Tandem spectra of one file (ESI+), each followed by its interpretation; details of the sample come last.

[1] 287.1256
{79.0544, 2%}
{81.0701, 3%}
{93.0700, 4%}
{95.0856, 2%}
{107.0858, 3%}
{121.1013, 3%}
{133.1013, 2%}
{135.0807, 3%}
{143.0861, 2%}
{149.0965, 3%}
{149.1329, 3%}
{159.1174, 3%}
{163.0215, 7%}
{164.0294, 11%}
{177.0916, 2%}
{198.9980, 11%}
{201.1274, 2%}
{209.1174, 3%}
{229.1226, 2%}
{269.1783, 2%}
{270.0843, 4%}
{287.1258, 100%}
Composition C15H20NaO4+; not identified further. Another ion of the same compound would help confirm this. Retention time: 7.4 min.

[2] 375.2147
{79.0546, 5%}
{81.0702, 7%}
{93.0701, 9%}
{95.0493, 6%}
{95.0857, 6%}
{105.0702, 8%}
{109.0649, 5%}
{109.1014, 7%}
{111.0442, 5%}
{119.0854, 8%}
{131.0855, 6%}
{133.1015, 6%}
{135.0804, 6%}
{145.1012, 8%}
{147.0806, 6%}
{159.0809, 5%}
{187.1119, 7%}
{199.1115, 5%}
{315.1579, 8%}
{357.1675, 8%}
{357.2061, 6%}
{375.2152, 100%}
Fragment formulas: 315.1579 C17H24NaO4+, 119.0854 C9H11+, 105.0702 C8H9+, 93.0701 C7H9+. Ion formula probably C20H32NaO5+. Retention time: 7.4 min.

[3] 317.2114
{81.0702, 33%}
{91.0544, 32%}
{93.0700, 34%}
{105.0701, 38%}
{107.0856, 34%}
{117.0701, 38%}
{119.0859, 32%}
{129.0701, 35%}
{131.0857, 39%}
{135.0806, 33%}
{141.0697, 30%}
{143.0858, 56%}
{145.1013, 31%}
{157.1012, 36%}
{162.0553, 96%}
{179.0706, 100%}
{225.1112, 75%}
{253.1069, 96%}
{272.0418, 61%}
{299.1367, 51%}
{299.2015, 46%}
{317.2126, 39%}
Precursor loses H2O to 299.2015. Main product ions: 299.2015 C20H27O2+, 179.0706 C10H11O3+, 143.0858 C11H11+. Ion C20H29O3+, likely [M+H]+ of C20H28O3; structure open. Retention time: 7.5 min.

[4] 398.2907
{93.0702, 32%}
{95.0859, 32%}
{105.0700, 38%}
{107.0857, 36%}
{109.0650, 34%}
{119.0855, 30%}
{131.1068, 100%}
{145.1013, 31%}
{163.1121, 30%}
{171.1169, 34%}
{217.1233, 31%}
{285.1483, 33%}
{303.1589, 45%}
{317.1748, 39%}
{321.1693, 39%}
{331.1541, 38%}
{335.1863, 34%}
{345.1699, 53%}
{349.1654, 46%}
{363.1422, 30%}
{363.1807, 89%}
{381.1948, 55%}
Fragment formulas: 171.1169 C13H15+, 131.1068 C7H15O2+, 109.0650 C7H9O+, 107.0857 C8H11+, 105.0700 C8H9+, 93.0702 C7H9+. Ion C22H40NO5+, likely [M+NH4]+ of C22H36O5; structure open. Retention time: 7.5 min.

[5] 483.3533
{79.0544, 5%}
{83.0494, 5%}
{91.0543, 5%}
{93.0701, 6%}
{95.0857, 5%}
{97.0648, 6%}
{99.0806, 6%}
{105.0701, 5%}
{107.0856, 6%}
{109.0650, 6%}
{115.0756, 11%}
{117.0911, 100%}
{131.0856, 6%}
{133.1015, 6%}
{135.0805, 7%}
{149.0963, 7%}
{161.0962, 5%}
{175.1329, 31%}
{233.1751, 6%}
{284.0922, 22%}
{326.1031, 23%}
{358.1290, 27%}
Main product ions: 175.1329 C9H19O3+, 135.0805 C9H11O+, 117.0911 C6H13O2+, 115.0756 C6H11O2+. Likely PPG (8), CC(O)COC(C)COC(C)COC(C)COC(C)COC(C)COC(C)COC(C)CO or a close isomer (C24H50O9, [M+H]+). Likely class: Organooxygen compounds. Retention time: 7.6 min.
Chance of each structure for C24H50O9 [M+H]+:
- PPG (8), CC(O)COC(C)COC(C)COC(C)COC(C)COC(C)COC(C)COC(C)CO (31%)
- CC(O)COC(C)COC(C)COC(C)COCC(C)OCC(C)OCC(C)OCC(C)O (6%)
- not listed (63%)

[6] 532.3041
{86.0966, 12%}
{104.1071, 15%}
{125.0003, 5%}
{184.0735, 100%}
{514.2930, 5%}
Assigned ions: 184.0735 C5H15NO4P+, 104.1071 C5H14NO+. Likely the lipid PC 18:3 (C26H46NO8P, [M+H]+). Retention time: 7.7 min.

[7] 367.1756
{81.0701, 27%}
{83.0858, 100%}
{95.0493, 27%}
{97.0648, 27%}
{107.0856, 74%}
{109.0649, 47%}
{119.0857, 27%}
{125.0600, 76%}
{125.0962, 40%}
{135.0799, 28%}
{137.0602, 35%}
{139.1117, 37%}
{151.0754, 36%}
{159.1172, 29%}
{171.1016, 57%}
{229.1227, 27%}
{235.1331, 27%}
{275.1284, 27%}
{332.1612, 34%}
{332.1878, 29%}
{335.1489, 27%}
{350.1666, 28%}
Precursor loses CH4O to 335.1489, C5H8O4 to 235.1331. Peaks explained: 125.0600 C7H9O2+, 83.0858 C6H11+. Ion C19H27O7+, likely [M+H]+ of C19H26O7; structure open. Retention time: 7.7 min.

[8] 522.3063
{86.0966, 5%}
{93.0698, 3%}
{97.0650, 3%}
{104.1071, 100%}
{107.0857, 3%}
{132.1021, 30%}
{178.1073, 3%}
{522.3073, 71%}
Fragments with one fitting formula: 132.1021 C6H14NO2+, 104.1071 C5H14NO+, 86.0966 C5H12N+. Often a marker: 104.1071 (choline); isomers are possible. Formula candidates: C28H44NO8+ (score 0.84, explains 97%). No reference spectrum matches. Retention time: 7.8 min.

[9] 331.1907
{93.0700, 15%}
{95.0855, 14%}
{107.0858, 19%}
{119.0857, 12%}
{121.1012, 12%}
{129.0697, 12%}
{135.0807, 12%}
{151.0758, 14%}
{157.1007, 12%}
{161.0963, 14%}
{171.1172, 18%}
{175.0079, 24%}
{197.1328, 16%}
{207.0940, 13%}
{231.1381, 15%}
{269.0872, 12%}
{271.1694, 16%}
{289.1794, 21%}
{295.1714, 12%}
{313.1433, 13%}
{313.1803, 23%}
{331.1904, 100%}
Precursor loses H2O to 313.1803, C2H2O to 289.1794, C2H4O2 to 271.1694. Fragment formulas: 313.1803 C20H25O3+, 289.1794 C18H25O3+, 271.1694 C18H23O2+, 197.1328 C15H17+, 171.1172 C13H15+, 107.0858 C8H11+. Composition C20H27O4+; not identified further. Retention time: 7.8 min.

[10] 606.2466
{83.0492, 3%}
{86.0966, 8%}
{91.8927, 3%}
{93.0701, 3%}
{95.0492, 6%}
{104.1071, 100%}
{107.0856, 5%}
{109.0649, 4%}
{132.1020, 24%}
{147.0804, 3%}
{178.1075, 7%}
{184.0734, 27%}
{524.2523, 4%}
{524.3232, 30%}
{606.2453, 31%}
Fragments with one fitting formula: 132.1020 C6H14NO2+, 104.1071 C5H14NO+, 95.0492 C6H7O+, 86.0966 C5H12N+. Often a marker: 104.1071 (choline); isomers are possible. Formula: undetermined. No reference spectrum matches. Retention time: 7.8 min.

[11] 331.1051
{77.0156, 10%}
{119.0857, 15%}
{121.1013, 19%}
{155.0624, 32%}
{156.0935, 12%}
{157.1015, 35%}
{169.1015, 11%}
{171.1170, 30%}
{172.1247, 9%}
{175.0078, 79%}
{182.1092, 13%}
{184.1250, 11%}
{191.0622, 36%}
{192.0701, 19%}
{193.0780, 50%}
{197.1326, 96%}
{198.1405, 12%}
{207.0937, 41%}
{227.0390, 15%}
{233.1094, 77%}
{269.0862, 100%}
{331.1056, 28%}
Fragments with one fitting formula: 169.1015 C13H13+, 157.1015 C12H13+, 121.1013 C9H13+, 119.0857 C9H11+. Formula: undetermined. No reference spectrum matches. Retention time: 7.9 min.

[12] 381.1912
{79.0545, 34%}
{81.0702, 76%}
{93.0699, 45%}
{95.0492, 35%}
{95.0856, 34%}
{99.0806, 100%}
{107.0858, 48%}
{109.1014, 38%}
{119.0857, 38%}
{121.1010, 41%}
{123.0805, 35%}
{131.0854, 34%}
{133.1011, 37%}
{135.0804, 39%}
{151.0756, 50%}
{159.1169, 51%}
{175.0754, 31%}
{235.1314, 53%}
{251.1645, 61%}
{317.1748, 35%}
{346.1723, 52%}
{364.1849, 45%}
Precursor loses CH2O2 + H2O to 317.1748. Main product ions: 99.0806 C6H11O+, 81.0702 C6H9+. Ion C20H29O7+, likely [M+H]+ of C20H28O7; structure open. Retention time: 7.9 min.

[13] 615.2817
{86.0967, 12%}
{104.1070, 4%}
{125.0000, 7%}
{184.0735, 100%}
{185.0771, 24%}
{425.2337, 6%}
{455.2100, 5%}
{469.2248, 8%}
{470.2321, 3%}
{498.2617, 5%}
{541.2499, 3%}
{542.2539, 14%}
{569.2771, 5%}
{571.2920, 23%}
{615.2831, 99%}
Precursor loses CO2 to 571.2920. Fragments with one fitting formula: 86.0967 C5H12N+. Formula candidates: C34H39N4O7+ (score 0.21, explains 89%). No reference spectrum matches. Retention time: 7.9 min.

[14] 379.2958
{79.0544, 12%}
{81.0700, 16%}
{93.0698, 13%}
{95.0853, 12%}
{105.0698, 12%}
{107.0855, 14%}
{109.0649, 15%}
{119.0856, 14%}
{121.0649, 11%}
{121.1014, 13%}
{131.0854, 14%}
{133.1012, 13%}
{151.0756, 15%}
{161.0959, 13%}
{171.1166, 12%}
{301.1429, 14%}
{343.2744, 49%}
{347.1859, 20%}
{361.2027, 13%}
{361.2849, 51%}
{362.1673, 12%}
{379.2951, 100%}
Precursor loses H2O to 361.2849, 2 H2O to 343.2744. Ion formula probably C22H39N2O3+. The call may need more than this one scan. Retention time: 8.0 min.

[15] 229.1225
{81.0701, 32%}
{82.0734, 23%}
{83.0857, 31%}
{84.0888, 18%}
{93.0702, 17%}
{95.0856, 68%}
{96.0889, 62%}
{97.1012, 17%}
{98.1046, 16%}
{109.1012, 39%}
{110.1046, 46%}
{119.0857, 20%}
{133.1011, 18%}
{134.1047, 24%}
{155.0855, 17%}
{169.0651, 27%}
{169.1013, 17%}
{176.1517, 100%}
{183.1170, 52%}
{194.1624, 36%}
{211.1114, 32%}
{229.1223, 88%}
Precursor loses H2O to 211.1114, CH2O2 to 183.1170, C2H4O2 to 169.1013. Peaks explained: 211.1114 C15H15O+, 183.1170 C14H15+, 109.1012 C8H13+, 95.0856 C7H11+. Ion C15H17O2+, likely [M+H]+ of C15H16O2; structure open. Retention time: 8.1 min.

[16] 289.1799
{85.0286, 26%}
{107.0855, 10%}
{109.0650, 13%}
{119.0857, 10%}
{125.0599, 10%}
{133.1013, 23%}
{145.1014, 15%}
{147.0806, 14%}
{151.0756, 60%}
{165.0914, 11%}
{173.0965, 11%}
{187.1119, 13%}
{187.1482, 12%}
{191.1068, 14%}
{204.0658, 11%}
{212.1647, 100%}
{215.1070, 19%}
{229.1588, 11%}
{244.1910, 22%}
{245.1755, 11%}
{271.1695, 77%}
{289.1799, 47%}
Precursor loses H2O to 271.1695, C2H4O2 to 229.1588. Peaks explained: 271.1695 C18H23O2+, 151.0756 C9H11O2+. Composition C18H25O3+; not identified further. Retention time: 8.2 min.

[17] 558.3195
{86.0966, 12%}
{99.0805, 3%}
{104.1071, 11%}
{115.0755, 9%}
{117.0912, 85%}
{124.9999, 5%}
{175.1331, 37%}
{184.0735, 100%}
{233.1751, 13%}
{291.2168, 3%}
Main product ions: 184.0735 C5H15NO4P+, 117.0912 C6H13O2+. A weak lead: LPC 20:5;O, C28H48NO8P, [M+H]+. Retention time: 8.2 min.

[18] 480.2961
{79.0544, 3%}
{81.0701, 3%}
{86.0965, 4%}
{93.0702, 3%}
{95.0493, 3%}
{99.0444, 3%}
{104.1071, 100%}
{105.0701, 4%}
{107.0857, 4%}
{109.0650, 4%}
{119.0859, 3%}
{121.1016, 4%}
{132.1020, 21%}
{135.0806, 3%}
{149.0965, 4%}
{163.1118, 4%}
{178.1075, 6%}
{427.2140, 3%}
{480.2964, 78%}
Ion formula probably C26H42NO7+. Another ion of the same compound would help confirm this. Retention time: 8.2 min.

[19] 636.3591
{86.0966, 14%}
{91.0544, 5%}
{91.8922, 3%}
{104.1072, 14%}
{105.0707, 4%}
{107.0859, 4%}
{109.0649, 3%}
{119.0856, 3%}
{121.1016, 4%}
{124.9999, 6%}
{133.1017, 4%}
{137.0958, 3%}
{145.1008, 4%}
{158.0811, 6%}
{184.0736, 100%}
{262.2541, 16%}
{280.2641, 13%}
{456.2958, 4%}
Fragments with one fitting formula: 158.0811 C7H12NO3+, 104.1072 C5H14NO+, 86.0966 C5H12N+. Formula: undetermined. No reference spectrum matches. Retention time: 8.4 min.

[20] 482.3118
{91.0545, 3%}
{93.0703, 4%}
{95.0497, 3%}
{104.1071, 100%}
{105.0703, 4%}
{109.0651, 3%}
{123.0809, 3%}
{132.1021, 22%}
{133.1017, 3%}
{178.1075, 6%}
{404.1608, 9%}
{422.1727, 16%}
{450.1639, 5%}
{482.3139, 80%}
Formula candidates: C26H44NO7+ (score 0.59, explains 75%). Under C26H44NO7+: peaks explained: 178.1075 C7H16NO4+, 132.1021 C6H14NO2+, 105.0703 C8H9+, 104.1071 C5H14NO+, 93.0703 C7H9+. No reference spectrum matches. Retention time: 8.4 min.

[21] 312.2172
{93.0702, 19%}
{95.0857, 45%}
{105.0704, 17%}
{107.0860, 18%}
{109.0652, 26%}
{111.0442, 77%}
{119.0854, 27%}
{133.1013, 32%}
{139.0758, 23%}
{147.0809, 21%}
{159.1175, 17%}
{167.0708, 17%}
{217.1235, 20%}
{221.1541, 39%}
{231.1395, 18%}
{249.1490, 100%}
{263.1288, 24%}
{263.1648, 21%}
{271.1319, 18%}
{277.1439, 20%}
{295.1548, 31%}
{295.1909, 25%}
Precursor loses NH3 to 295.1909, C3H9NO2 to 221.1541. Assigned ions: 249.1490 C15H21O3+, 221.1541 C14H21O2+, 111.0442 C6H7O2+, 95.0857 C7H11+. Ion C17H30NO4+, likely [M+NH4]+ of C17H26O4; structure open. Retention time: 8.6 min.

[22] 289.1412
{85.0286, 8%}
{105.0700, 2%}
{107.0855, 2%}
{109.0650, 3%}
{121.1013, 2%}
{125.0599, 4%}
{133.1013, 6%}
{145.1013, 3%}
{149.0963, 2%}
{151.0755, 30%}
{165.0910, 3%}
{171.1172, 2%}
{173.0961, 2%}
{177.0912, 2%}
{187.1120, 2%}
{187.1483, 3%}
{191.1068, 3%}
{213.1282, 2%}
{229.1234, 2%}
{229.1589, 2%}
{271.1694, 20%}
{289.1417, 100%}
Peaks explained: 151.0755 C9H11O2+, 133.1013 C10H13+, 85.0286 C4H5O2+. Ion C15H22NaO4+, likely [M+Na]+ of C15H22O4; structure open. Retention time: 8.6 min.

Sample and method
Source given for the study: Ocean Environmental Samples
Mass spectrometer: Q Exactive
Study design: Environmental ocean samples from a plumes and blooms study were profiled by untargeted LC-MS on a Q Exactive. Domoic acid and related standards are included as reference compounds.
Method: Q Exactive LC-MS
Study: 220420 PlumesBlooms EnvMetabOrbi
